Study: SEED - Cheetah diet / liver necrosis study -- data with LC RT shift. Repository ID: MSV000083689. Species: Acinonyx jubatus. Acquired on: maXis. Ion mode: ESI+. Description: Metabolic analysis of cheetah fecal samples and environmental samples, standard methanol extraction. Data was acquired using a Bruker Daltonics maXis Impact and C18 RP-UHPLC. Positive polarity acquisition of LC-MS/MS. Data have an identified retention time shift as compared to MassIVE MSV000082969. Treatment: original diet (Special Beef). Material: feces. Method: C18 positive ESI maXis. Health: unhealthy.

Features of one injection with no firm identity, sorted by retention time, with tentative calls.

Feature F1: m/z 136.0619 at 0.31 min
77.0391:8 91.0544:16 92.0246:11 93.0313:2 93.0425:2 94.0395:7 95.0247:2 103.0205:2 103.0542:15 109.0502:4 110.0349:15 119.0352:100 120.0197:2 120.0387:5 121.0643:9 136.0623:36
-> Ion formula C5H6N5+; adduct and structure open. Class: Imidazopyrimidines. A better scan would help confirm this. (p = 0.98).
Peaks:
  136.0623: C5H6N5+ precursor
  119.0352: C5H3N4+ (loss of NH3)
  109.0502: C4H5N4+ (loss of HCN)
  94.0395: C4H4N3+ (loss of CH2N2)
  92.0246: C4H2N3+ (loss of CH4N2)

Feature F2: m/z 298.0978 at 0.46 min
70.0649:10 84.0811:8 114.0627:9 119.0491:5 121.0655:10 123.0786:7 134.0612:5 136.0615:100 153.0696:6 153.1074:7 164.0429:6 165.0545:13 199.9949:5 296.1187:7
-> Low-mass fragments fit 121.0655 C8H9O+, 84.0811 C5H10N+, 70.0649 C4H8N+.

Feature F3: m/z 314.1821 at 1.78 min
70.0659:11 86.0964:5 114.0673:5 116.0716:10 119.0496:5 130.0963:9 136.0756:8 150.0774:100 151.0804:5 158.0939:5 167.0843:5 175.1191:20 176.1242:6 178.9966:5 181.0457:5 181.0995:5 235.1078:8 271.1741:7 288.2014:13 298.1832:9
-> Low-mass fragments fit 150.0774 C6H8N5+, 136.0756 C8H10NO+, 70.0659 C4H8N+. Formula candidates: C13H24N5O4+ (53% of fragment height).
